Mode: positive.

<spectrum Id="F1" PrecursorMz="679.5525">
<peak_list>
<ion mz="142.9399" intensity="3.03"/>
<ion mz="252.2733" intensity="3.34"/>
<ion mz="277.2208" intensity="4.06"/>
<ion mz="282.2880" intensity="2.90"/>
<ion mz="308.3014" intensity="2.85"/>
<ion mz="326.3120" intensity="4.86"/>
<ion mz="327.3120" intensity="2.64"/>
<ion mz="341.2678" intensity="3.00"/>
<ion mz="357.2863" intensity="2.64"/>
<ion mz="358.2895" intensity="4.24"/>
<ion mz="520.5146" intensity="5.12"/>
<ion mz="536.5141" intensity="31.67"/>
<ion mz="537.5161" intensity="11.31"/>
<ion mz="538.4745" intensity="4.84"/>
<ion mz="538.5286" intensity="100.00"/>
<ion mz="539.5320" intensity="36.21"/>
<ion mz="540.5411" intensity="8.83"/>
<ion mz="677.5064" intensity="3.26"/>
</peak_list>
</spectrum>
Reads as inorganic or metal-containing ion. Retention time: 9.4 min.

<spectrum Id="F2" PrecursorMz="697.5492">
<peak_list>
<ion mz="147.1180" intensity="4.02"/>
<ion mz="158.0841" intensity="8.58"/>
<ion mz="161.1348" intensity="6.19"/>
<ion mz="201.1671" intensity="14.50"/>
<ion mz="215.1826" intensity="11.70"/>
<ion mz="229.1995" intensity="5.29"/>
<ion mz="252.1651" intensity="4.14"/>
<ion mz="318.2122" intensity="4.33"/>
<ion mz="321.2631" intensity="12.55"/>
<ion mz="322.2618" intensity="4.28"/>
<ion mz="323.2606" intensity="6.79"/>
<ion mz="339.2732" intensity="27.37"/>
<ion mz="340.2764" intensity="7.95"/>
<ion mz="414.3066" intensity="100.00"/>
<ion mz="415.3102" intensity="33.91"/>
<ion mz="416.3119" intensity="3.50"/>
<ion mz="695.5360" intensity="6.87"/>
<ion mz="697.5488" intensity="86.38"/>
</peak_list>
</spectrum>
Best ion formula, uncertain: C44H73O6+. Another ion of the same compound would help confirm this. Some main peaks are unassigned, so the spectrum may be mixed. Retention time: 9.6 min.

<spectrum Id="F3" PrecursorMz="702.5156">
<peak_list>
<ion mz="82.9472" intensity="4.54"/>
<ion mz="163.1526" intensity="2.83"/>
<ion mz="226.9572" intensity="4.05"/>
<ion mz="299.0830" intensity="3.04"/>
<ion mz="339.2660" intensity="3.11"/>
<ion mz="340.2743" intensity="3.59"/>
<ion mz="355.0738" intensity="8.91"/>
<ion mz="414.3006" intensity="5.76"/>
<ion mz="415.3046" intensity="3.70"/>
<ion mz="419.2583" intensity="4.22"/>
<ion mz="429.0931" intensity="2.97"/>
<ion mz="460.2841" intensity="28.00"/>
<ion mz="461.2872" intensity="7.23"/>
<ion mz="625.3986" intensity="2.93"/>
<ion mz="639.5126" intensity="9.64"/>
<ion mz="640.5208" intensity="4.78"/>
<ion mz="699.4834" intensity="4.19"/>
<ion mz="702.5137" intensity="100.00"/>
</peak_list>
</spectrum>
Best ion formula, uncertain: C44H70NaO5+. The selected precursor is its M+1 isotope peak. Retention time: 10.7 min.

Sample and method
Organism: Homo sapiens
MS platform: maXis
Preparation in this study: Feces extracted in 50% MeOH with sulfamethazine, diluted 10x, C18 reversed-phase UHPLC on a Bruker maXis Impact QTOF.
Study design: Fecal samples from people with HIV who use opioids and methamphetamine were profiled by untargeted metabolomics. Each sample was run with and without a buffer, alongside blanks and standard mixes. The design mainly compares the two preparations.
Sample: extract: 50% methanol; material: feces; method: C18 RP-UHPLC, Bruker maXis Impact; clinical group: HIV infection with opioid and methamphetamine addiction; treatment: with buffer
Project: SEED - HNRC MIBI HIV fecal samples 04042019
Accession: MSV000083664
